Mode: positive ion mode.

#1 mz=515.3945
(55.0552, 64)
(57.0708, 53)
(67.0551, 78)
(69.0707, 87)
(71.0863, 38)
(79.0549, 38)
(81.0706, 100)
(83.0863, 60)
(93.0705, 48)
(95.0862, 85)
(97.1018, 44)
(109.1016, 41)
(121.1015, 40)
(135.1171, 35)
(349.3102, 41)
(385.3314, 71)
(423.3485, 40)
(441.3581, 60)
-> Fragments with one fitting formula: 135.1171 C10H15+, 121.1015 C9H13+, 109.1016 C8H13+, 97.1018 C7H13+, 95.0862 C7H11+, 93.0705 C7H9+. Energy setting: 27.5.

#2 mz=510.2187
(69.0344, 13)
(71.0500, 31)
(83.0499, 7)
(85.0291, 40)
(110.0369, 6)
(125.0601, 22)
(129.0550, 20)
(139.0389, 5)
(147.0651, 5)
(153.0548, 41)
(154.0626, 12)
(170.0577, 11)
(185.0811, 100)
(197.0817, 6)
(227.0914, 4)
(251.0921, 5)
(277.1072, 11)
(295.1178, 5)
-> [M+NH4]+ of C21H32O13; a weak lead is COc1cc(OC2OC(CO)C(O)C(O)C2OC2OC(C)C(O)C(O)C2O)cc(OC)c1OC or something close to it. Energy setting: 27.5.
Peaks:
  m/z 69.0344 C4H5O+
  m/z 71.0500 C4H7O+
  m/z 83.0499 C5H7O+
  m/z 85.0291 C4H5O2+
  m/z 125.0601 C7H9O2+
  m/z 129.0550 C6H9O3+
  m/z 139.0389 C7H7O3+
  m/z 147.0651 C6H11O4+
  m/z 153.0548 C8H9O3+
  m/z 154.0626 C8H10O3+•
  m/z 170.0577 C8H10O4+•
  m/z 185.0811 C9H13O4+
  m/z 197.0817 C10H13O4+
  m/z 227.0914 C11H15O5+
  m/z 251.0921 C13H15O5+
  m/z 277.1072 C15H17O5+

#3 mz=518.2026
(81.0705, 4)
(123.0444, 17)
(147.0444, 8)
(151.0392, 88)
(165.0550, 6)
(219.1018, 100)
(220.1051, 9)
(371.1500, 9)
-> Ion formula probably C26H32NO10+. Energy setting: 27.5.
Peaks:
  m/z 81.0705 C6H9+
  m/z 123.0444 C7H7O2+
  m/z 147.0444 C9H7O2+
  m/z 151.0392 C8H7O3+
  m/z 165.0550 C9H9O3+
  m/z 219.1018 C13H15O3+
  m/z 371.1500 C21H23O6+

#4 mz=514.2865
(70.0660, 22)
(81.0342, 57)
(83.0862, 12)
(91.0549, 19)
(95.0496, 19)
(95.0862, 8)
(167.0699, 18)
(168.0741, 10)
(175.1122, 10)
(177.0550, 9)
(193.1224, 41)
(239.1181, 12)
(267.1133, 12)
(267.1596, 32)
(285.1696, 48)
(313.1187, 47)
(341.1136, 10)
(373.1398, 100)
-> Ion formula probably C22H44NO12+. Energy setting: 27.5.

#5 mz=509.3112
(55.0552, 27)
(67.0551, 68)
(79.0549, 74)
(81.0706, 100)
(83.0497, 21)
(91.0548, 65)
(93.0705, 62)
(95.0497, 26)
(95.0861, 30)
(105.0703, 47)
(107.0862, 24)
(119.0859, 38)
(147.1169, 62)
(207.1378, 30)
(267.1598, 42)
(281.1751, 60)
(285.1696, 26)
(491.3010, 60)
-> Likely formula C28H44O8 ([M+H]+, ion C28H45O8+). Energy setting: 27.5.
Peaks:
  m/z 55.0552 C4H7+
  m/z 67.0551 C5H7+
  m/z 79.0549 C6H7+
  m/z 81.0706 C6H9+
  m/z 83.0497 C5H7O+
  m/z 91.0548 C7H7+
  m/z 93.0705 C7H9+
  m/z 95.0497 C6H7O+
  m/z 95.0861 C7H11+
  m/z 105.0703 C8H9+
  m/z 107.0862 C8H11+
  m/z 119.0859 C9H11+
  m/z 147.1169 C11H15+
  m/z 207.1378 C13H19O2+
  m/z 267.1598 C15H23O4+
  m/z 281.1751 C16H25O4+
  m/z 285.1696 C15H25O5+
  m/z 491.3010 C28H43O7+ (H2O lost)

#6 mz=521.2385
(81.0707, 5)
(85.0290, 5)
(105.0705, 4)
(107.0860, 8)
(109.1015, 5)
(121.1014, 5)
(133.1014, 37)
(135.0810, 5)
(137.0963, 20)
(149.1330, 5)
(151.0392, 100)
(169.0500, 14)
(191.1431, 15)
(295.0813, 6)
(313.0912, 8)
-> Likely formula C27H36O10 ([M+H]+, ion C27H37O10+). Class: Tannins. Energy setting: 27.5.
Peaks:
  m/z 81.0707 C6H9+
  m/z 85.0290 C4H5O2+
  m/z 105.0705 C8H9+
  m/z 107.0860 C8H11+
  m/z 109.1015 C8H13+
  m/z 121.1014 C9H13+
  m/z 133.1014 C10H13+
  m/z 135.0810 C9H11O+
  m/z 137.0963 C9H13O+
  m/z 149.1330 C11H17+
  m/z 151.0392 C8H7O3+
  m/z 169.0500 C8H9O4+
  m/z 191.1431 C13H19O+
  m/z 295.0813 C14H15O7+
  m/z 313.0912 C14H17O8+
Structure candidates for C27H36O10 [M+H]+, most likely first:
  COc1cc(C(=O)OCC2OC(OC(C)C=CC3C(C)=CC(=O)CC3(C)C)C(O)C(O)C2O)ccc1O (in silico) 0.16
  other 0.84

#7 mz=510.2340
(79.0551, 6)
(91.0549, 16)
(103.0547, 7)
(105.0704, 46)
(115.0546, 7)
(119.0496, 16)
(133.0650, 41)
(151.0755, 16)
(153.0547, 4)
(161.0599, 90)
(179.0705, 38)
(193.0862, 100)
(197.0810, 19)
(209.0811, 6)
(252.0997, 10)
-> Ion formula probably C25H36NO10+. Energy setting: 27.5.
Peaks:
  m/z 79.0551 C6H7+
  m/z 91.0549 C7H7+
  m/z 103.0547 C8H7+
  m/z 105.0704 C8H9+
  m/z 115.0546 C9H7+
  m/z 119.0496 C8H7O+
  m/z 133.0650 C9H9O+
  m/z 151.0755 C9H11O2+
  m/z 153.0547 C8H9O3+
  m/z 161.0599 C10H9O2+
  m/z 179.0705 C10H11O3+
  m/z 193.0862 C11H13O3+
  m/z 197.0810 C10H13O4+
  m/z 209.0811 C11H13O4+
  m/z 252.0997 C13H16O5+•

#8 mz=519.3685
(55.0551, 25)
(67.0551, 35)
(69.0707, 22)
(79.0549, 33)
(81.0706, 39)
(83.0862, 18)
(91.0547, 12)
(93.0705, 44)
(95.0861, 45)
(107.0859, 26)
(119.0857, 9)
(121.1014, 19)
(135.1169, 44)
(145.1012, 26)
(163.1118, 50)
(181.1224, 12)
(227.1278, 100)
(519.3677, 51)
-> Ion formula probably C31H51O6+. Energy setting: 27.5.
Peaks:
  m/z 55.0551 C4H7+
  m/z 67.0551 C5H7+
  m/z 69.0707 C5H9+
  m/z 79.0549 C6H7+
  m/z 81.0706 C6H9+
  m/z 83.0862 C6H11+
  m/z 91.0547 C7H7+
  m/z 93.0705 C7H9+
  m/z 95.0861 C7H11+
  m/z 107.0859 C8H11+
  m/z 119.0857 C9H11+
  m/z 121.1014 C9H13+
  m/z 135.1169 C10H15+
  m/z 145.1012 C11H13+
  m/z 163.1118 C11H15O+
  m/z 181.1224 C11H17O2+
  m/z 227.1278 C12H19O4+
  m/z 519.3677 C31H51O6+ (precursor)

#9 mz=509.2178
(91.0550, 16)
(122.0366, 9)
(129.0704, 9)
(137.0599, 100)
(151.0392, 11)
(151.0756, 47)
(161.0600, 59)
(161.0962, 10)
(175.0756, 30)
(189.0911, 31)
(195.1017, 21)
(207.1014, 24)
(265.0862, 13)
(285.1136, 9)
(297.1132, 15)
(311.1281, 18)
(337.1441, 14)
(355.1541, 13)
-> Likely formula C29H32O8 ([M+H]+, ion C29H33O8+). Energy setting: 27.5.
Peaks:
  m/z 91.0550 C7H7+
  m/z 129.0704 C10H9+
  m/z 137.0599 C8H9O2+
  m/z 151.0392 C8H7O3+
  m/z 151.0756 C9H11O2+
  m/z 161.0600 C10H9O2+
  m/z 161.0962 C11H13O+
  m/z 175.0756 C11H11O2+
  m/z 189.0911 C12H13O2+
  m/z 195.1017 C11H15O3+
  m/z 207.1014 C12H15O3+
  m/z 265.0862 C17H13O3+
  m/z 297.1132 C18H17O4+
  m/z 311.1281 C19H19O4+
  m/z 337.1441 C21H21O4+
  m/z 355.1541 C21H23O5+

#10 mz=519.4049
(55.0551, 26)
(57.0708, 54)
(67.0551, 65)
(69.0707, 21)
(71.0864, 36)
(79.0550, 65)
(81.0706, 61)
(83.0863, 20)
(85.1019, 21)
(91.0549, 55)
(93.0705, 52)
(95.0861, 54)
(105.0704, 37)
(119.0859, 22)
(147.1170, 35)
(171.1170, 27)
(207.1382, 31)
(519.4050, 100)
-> Ion formula probably C32H55O5+. Energy setting: 27.5.
Peaks:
  m/z 55.0551 C4H7+
  m/z 57.0708 C4H9+
  m/z 67.0551 C5H7+
  m/z 69.0707 C5H9+
  m/z 71.0864 C5H11+
  m/z 79.0550 C6H7+
  m/z 81.0706 C6H9+
  m/z 83.0863 C6H11+
  m/z 85.1019 C6H13+
  m/z 91.0549 C7H7+
  m/z 93.0705 C7H9+
  m/z 95.0861 C7H11+
  m/z 105.0704 C8H9+
  m/z 119.0859 C9H11+
  m/z 147.1170 C11H15+
  m/z 171.1170 C13H15+
  m/z 207.1382 C13H19O2+
  m/z 519.4050 C32H55O5+ (precursor)

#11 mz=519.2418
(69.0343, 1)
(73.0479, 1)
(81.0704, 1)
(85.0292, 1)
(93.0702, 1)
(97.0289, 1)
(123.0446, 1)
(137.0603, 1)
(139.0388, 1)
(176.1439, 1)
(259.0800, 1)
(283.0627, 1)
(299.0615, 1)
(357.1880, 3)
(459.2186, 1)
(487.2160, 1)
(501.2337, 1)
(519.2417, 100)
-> Precursor loses CH4O to 487.2160. Fragments with one fitting formula: 139.0388 C7H7O3+, 137.0603 C8H9O2+, 123.0446 C7H7O2+, 97.0289 C5H5O2+, 93.0702 C7H9+, 81.0704 C6H9+. Energy setting: 27.5.

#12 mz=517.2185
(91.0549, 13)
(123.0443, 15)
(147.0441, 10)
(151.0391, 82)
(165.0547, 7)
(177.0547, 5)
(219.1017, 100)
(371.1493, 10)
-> Fragments with one fitting formula: 123.0443 C7H7O2+, 91.0549 C7H7+. Energy setting: 27.5.

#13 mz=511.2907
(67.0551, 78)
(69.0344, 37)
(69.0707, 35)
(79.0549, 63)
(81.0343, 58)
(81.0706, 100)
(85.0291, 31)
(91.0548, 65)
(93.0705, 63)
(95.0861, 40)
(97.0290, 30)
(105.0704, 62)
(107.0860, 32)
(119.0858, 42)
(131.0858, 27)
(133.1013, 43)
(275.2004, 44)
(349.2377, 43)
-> Ion formula probably C27H43O9+. Energy setting: 27.5.
Peaks:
  m/z 67.0551 C5H7+
  m/z 69.0344 C4H5O+
  m/z 69.0707 C5H9+
  m/z 79.0549 C6H7+
  m/z 81.0343 C5H5O+
  m/z 81.0706 C6H9+
  m/z 85.0291 C4H5O2+
  m/z 91.0548 C7H7+
  m/z 93.0705 C7H9+
  m/z 95.0861 C7H11+
  m/z 97.0290 C5H5O2+
  m/z 105.0704 C8H9+
  m/z 107.0860 C8H11+
  m/z 119.0858 C9H11+
  m/z 131.0858 C10H11+
  m/z 133.1013 C10H13+
  m/z 275.2004 C18H27O2+
  m/z 349.2377 C21H33O4+

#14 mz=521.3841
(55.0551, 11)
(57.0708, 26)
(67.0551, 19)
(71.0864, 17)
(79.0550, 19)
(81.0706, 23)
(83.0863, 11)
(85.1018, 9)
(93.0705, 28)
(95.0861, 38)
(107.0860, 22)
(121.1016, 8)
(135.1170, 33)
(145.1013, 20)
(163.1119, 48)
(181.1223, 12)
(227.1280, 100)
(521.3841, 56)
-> Ion formula probably C31H53O6+. Energy setting: 27.5.
Peaks:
  m/z 55.0551 C4H7+
  m/z 57.0708 C4H9+
  m/z 67.0551 C5H7+
  m/z 71.0864 C5H11+
  m/z 79.0550 C6H7+
  m/z 81.0706 C6H9+
  m/z 83.0863 C6H11+
  m/z 85.1018 C6H13+
  m/z 93.0705 C7H9+
  m/z 95.0861 C7H11+
  m/z 107.0860 C8H11+
  m/z 121.1016 C9H13+
  m/z 135.1170 C10H15+
  m/z 145.1013 C11H13+
  m/z 163.1119 C11H15O+
  m/z 181.1223 C11H17O2+
  m/z 227.1280 C12H19O4+
  m/z 521.3841 C31H53O6+ (precursor)

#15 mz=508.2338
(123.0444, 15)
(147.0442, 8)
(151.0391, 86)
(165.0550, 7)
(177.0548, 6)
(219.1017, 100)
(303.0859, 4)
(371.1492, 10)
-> Ranked ion formulas (unconfirmed): C29H34NO7+, score 0.69. The first would be C29H33NO7 as [M+H]+. Assuming C29H34NO7+: main product ions: 371.1492 C21H23O6+, 303.0859 C16H15O6+, 219.1017 C13H15O3+, 177.0548 C10H9O3+, 165.0550 C9H9O3+, 151.0391 C8H7O3+, 147.0442 C9H7O2+, 123.0444 C7H7O2+. Energy setting: 27.5.

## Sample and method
Organism listed for the study: Saraca dives
MS platform: Q Exactive
Data set: Reference metabolome of Saraca dives, several tissues, redundant spectra removed
